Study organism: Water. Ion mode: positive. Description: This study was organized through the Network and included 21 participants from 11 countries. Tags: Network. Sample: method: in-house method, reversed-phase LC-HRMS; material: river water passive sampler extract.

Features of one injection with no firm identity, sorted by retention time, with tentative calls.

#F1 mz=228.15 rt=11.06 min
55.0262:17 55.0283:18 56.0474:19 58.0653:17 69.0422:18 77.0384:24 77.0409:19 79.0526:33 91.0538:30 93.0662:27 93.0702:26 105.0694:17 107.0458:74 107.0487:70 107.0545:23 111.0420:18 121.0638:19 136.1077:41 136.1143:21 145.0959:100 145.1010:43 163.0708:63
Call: Fragments with one fitting formula: 93.0702 C7H9+, 77.0384 C6H5+, 58.0653 C3H8N+.

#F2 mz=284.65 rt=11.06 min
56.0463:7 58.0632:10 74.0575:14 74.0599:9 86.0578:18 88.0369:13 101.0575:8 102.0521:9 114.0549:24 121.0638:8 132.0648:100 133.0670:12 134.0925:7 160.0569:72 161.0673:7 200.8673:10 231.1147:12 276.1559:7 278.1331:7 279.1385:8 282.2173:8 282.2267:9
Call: Fragments with one fitting formula: 74.0599 C3H8NO+.

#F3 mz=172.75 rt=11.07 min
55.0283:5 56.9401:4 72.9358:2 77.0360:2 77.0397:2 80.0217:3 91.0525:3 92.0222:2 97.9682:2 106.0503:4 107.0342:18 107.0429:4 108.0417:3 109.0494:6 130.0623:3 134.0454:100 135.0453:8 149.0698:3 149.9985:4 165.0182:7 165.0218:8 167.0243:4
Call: No confident match or formula.

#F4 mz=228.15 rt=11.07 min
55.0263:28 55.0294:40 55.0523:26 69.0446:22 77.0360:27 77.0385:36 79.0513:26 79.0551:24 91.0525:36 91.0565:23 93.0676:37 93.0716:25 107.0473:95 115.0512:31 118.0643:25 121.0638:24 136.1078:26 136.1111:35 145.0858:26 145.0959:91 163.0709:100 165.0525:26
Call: Fragments with one fitting formula: 77.0385 C6H5+, 69.0446 C3H5N2+, 55.0294 C2H3N2+.

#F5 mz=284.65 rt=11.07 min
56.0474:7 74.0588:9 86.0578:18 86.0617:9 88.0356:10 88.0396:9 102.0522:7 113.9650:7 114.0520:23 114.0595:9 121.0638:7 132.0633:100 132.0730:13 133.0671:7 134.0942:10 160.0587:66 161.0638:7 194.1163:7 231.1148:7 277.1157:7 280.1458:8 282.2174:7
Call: Unknown.

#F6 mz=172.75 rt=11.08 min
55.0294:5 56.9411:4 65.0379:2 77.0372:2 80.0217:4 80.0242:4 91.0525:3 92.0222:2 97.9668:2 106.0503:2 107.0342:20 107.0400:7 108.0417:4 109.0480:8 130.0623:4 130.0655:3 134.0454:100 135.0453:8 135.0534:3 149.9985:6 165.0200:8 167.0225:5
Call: No confident match or formula.

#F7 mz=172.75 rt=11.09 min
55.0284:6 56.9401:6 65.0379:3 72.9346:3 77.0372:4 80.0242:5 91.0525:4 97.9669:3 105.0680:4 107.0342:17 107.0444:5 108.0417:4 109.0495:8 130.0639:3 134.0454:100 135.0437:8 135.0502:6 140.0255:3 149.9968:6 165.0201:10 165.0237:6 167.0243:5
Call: Unassigned.

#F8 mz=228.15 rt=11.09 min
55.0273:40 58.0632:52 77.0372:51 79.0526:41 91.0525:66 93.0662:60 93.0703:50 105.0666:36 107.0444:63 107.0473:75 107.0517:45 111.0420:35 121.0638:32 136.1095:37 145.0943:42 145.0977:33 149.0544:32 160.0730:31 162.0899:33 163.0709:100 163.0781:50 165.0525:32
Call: Fragments with one fitting formula: 93.0703 C7H9+.

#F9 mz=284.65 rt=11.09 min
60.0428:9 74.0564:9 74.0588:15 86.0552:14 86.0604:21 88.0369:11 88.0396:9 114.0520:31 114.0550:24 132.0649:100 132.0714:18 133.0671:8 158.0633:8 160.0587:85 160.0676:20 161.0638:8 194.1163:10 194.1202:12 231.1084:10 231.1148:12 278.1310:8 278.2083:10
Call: Unassigned.

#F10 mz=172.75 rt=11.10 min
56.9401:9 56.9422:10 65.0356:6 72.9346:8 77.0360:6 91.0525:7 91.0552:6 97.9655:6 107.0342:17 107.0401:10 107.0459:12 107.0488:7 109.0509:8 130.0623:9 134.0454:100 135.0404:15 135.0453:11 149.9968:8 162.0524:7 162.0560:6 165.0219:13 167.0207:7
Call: Not annotated.

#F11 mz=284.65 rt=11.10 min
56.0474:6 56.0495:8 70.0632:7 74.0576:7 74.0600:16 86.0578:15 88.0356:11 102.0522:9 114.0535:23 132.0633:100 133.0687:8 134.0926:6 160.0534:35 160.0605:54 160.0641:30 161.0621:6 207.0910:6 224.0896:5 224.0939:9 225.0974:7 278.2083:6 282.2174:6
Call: Fragments with one fitting formula: 74.0600 C3H8NO+, 56.0495 C3H6N+.

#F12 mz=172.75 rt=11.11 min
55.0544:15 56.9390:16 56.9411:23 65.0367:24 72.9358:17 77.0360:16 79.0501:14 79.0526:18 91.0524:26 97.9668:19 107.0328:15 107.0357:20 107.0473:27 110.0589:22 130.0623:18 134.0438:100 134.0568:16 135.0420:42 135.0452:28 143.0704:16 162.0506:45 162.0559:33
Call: Not annotated.

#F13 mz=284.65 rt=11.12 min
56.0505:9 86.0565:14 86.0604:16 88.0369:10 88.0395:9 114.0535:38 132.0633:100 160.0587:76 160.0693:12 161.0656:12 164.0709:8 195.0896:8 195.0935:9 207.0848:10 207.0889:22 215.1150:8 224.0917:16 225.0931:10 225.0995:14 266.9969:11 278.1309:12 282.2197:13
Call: Unknown.

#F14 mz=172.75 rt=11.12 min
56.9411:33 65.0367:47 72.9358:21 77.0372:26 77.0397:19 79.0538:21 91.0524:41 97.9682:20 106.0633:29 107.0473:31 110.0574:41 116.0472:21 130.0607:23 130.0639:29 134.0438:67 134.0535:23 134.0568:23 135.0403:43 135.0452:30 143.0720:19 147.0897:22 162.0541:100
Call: No confident match or formula.

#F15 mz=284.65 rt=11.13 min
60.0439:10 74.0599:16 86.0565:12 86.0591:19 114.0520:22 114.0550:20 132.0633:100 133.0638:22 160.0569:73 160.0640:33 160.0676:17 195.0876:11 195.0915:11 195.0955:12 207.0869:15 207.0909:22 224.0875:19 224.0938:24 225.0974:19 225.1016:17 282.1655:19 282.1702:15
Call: Fragments with one fitting formula: 74.0599 C3H8NO+.
